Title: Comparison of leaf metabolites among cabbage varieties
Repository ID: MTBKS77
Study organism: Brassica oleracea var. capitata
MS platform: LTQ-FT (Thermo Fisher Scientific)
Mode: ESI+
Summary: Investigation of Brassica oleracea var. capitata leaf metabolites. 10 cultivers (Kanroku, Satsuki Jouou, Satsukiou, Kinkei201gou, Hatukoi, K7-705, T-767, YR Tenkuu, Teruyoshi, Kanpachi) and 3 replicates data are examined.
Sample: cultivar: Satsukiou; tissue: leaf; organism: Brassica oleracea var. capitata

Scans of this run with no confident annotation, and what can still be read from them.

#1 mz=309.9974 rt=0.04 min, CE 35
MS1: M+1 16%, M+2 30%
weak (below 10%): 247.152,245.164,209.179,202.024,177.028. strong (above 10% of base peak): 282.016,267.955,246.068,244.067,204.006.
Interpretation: Reads as inorganic or metal-containing ion. This scan alone may not settle the call. Estimated probability 0.78.

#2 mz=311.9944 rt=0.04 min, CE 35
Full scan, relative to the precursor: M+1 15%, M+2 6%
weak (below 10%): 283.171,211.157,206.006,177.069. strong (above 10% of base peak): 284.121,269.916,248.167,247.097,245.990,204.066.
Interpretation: Reads as inorganic or metal-containing ion. This scan alone may not settle the call. Estimated probability 0.78.

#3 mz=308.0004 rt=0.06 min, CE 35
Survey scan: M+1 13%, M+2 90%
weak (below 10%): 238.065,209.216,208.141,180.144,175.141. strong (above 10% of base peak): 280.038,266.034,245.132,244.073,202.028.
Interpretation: Reads as inorganic or metal-containing ion. This scan alone may not settle the call. Estimated probability 0.78.

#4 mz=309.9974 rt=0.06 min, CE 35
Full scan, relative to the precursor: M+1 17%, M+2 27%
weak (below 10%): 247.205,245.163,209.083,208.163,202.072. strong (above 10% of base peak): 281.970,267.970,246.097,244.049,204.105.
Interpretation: Reads as inorganic or metal-containing ion. This scan alone may not settle the call. Estimated probability 0.78.

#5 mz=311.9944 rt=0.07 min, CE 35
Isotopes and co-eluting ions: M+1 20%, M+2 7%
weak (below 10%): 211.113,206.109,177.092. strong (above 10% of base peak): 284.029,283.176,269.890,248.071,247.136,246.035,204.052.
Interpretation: Reads as inorganic or metal-containing ion. This scan alone may not settle the call. Estimated probability 0.78.

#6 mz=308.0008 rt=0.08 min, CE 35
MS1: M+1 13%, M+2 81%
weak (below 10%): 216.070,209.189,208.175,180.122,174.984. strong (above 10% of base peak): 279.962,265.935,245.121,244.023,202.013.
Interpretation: Reads as inorganic or metal-containing ion. This scan alone may not settle the call. Estimated probability 0.78.

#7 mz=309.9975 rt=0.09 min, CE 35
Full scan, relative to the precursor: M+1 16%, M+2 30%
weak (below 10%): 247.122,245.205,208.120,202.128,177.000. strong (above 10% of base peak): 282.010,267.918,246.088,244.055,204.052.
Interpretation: Reads as inorganic or metal-containing ion. This scan alone may not settle the call. Estimated probability 0.78.

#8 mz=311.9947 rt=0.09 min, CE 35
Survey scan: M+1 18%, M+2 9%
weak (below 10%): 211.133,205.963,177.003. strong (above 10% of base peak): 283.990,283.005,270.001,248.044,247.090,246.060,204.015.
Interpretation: Reads as inorganic or metal-containing ion. This scan alone may not settle the call. Estimated probability 0.78.

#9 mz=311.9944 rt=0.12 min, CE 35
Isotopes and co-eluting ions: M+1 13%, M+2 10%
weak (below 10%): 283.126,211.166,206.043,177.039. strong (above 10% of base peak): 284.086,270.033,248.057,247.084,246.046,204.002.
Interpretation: Reads as inorganic or metal-containing ion. This scan alone may not settle the call. Estimated probability 0.78.

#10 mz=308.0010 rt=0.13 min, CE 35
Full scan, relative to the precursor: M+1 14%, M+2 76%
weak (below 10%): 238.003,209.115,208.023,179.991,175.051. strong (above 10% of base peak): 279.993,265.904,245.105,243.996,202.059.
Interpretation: Reads as inorganic or metal-containing ion. This scan alone may not settle the call. Estimated probability 0.78.

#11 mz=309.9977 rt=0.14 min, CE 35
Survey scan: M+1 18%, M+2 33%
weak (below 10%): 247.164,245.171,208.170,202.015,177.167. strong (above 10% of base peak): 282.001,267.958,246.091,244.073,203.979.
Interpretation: Reads as inorganic or metal-containing ion. This scan alone may not settle the call. Estimated probability 0.78.

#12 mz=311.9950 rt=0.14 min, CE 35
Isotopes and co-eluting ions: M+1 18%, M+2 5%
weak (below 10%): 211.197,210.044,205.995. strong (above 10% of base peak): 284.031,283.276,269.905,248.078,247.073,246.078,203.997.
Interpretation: Reads as inorganic or metal-containing ion. This scan alone may not settle the call. Estimated probability 0.78.

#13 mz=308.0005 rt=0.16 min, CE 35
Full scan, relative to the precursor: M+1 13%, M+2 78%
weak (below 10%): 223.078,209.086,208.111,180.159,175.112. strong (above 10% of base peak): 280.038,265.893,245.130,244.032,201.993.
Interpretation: Reads as inorganic or metal-containing ion. This scan alone may not settle the call. Estimated probability 0.78.

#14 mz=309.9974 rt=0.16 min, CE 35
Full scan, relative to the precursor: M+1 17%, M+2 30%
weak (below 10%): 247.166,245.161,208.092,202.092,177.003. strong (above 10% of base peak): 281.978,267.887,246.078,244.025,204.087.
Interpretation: Reads as inorganic or metal-containing ion. This scan alone may not settle the call. Estimated probability 0.78.

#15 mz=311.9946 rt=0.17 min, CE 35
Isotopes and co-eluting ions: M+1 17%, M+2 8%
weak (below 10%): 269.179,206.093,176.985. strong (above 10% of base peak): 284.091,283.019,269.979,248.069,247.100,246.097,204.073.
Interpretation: Reads as inorganic or metal-containing ion. This scan alone may not settle the call. Estimated probability 0.78.
